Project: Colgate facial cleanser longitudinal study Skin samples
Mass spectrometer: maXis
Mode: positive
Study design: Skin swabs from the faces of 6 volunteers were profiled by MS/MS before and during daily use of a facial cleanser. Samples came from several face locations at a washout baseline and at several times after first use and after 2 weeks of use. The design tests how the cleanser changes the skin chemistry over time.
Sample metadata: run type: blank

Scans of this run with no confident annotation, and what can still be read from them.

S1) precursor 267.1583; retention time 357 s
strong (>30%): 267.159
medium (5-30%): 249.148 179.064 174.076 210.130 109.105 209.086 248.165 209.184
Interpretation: Ion formula probably C15H23O4+.

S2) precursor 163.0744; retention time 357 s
strong (>30%): 163.074 [C10H11O2+ (precursor)] 105.033 [C7H5O+ (C3H6O lost)]
weak (<5%): 106.038 103.053 [C8H7+ (C2H4O2 lost)]
Interpretation: Ion formula probably C10H11O2+. Confidence 0.62.
Ranked candidates for C10H10O2 [M+H]+: Benzoylacetone, CC(=O)CC(=O)c1ccccc1 (45%) | none of these (55%)

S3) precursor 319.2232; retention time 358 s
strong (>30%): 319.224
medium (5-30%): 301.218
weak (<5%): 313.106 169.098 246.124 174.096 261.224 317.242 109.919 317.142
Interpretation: Composition C20H31O3+; not identified further. A better scan would help confirm this.

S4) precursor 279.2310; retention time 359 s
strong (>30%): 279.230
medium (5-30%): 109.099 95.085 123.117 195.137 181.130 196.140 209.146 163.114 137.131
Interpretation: Composition C18H31O2+; not identified further. A better scan would help confirm this.

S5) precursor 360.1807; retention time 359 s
strong (>30%): 163.076 [C10H11O2+]
medium (5-30%): 105.034 [C7H5O+] 164.081 324.274 236.150
weak (<5%): 99.045 [C5H7O2+] 209.150 340.260 135.041 203.181
Interpretation: [M+NH4]+ of C20H22O5; best candidate, uncertain: Di(propylene glycol) dibenzoate, CC(COCC(C)OC(=O)c1ccccc1)OC(=O)c1ccccc1. Class: Benzene and substituted derivatives. Confidence 0.61.
Ranked candidates for C20H22O5 [M+NH4]+: Di(propylene glycol) dibenzoate, CC(COCC(C)OC(=O)c1ccccc1)OC(=O)c1ccccc1 (61%) | 2-(2-benzoyloxypropoxy)propyl benzoate, CC(COC(=O)c1ccccc1)OCC(C)OC(=O)c1ccccc1 (14%) | 2-(1-benzoyloxypropan-2-yloxy)propyl benzoate, CC(COC(=O)c1ccccc1)OC(C)COC(=O)c1ccccc1 (6%) | 3-(3-benzoyloxypropoxy)propyl benzoate, O=C(OCCCOCCCOC(=O)c1ccccc1)c1ccccc1 (4%) | none of these (15%)

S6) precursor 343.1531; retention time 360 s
strong (>30%): 163.074 [C10H11O2+]
medium (5-30%): 164.078 105.035
weak (<5%): 107.083 106.035 127.077 180.112 203.178 153.019
Interpretation: Likely Di(propylene glycol) dibenzoate, CC(COCC(C)OC(=O)c1ccccc1)OC(=O)c1ccccc1 or a close isomer (C20H22O5, [M+H]+). A better scan would help confirm this. Confidence 0.70.
Ranked candidates for C20H22O5 [M+H]+: Di(propylene glycol) dibenzoate, CC(COCC(C)OC(=O)c1ccccc1)OC(=O)c1ccccc1 (38%) | none of these (62%)

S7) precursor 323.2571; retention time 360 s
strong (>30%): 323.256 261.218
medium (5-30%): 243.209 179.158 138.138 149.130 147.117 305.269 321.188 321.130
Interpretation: Ion formula probably C20H35O3+. Much of the strong signal is not assigned to this ion.

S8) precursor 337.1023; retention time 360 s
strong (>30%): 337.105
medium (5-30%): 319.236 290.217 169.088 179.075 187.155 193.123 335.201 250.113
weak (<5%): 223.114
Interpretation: Ion formula probably C18H18NaO5+. Another ion of the same compound would help confirm this.

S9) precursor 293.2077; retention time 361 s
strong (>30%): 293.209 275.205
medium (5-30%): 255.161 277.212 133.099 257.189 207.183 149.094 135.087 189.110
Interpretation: Ion formula probably C16H30NaO3+. Another ion of the same compound would help confirm this.

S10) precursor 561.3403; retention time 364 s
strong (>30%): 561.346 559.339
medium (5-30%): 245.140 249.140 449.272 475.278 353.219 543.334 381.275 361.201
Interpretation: Ion formula probably C32H49O8+. The call may need more than this one scan. Much of the strong signal is not assigned to this ion.

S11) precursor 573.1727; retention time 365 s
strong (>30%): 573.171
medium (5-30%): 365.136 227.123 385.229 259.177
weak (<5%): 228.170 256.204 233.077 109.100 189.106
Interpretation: Composition C30H30NaO10+; not identified further. Another ion of the same compound would help confirm this.

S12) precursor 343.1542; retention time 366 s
strong (>30%): 163.075 [C10H11O2+]
medium (5-30%): 105.034 [C7H5O+] 164.079
Interpretation: [M+H]+ of C20H22O5; best candidate, uncertain: Di(propylene glycol) dibenzoate, CC(COCC(C)OC(=O)c1ccccc1)OC(=O)c1ccccc1. Class: Benzene and substituted derivatives. Confidence 0.61.
Ranked candidates for C20H22O5 [M+H]+: Di(propylene glycol) dibenzoate, CC(COCC(C)OC(=O)c1ccccc1)OC(=O)c1ccccc1 (61%) | 2-(2-benzoyloxypropoxy)propyl benzoate, CC(COC(=O)c1ccccc1)OCC(C)OC(=O)c1ccccc1 (11%) | 3-(3-benzoyloxypropoxy)propyl benzoate, O=C(OCCCOCCCOC(=O)c1ccccc1)c1ccccc1 (10%) | 2-(1-benzoyloxypropan-2-yloxy)propyl benzoate, CC(COC(=O)c1ccccc1)OC(C)COC(=O)c1ccccc1 (9%) | none of these (9%)

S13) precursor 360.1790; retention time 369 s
strong (>30%): 163.074 [C10H11O2+]
medium (5-30%): 105.031 164.079
Interpretation: [M+NH4]+ of C20H22O5; best candidate, uncertain: Di(propylene glycol) dibenzoate, CC(COCC(C)OC(=O)c1ccccc1)OC(=O)c1ccccc1. Class: Benzene and substituted derivatives. Confidence 0.63.
Ranked candidates for C20H22O5 [M+NH4]+: Di(propylene glycol) dibenzoate, CC(COCC(C)OC(=O)c1ccccc1)OC(=O)c1ccccc1 (63%) | 2-(2-benzoyloxypropoxy)propyl benzoate, CC(COC(=O)c1ccccc1)OCC(C)OC(=O)c1ccccc1 (14%) | 2-(1-benzoyloxypropan-2-yloxy)propyl benzoate, CC(COC(=O)c1ccccc1)OC(C)COC(=O)c1ccccc1 (6%) | 3-(3-benzoyloxypropoxy)propyl benzoate, O=C(OCCCOCCCOC(=O)c1ccccc1)c1ccccc1 (4%) | none of these (13%)

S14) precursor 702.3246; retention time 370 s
strong (>30%): 163.074 [C10H11O2+] 365.133 [C29H17+] 343.151 [C20H23O5+]
medium (5-30%): 344.157 164.080 360.178 [C20H26NO5+] 361.231
weak (<5%): 362.233
Interpretation: [2M+NH4]+ of C20H22O5; a weak lead is Di(propylene glycol) dibenzoate, CC(COCC(C)OC(=O)c1ccccc1)OC(=O)c1ccccc1 or something close to it. Another ion of the same compound would help confirm this. Confidence 0.62.

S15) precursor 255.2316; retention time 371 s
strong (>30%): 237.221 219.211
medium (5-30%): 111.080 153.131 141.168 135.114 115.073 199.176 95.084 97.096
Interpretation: Mass differences fit H2O to 237.221, 2 H2O to 219.211. Ranked ion formulas (unconfirmed): C16H31O2+, score 0.94. If C16H31O2+: fragment formulas: 237.221 C16H29O+, 219.211 C16H27+, 111.080 C7H11O+, 95.084 C7H11+. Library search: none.
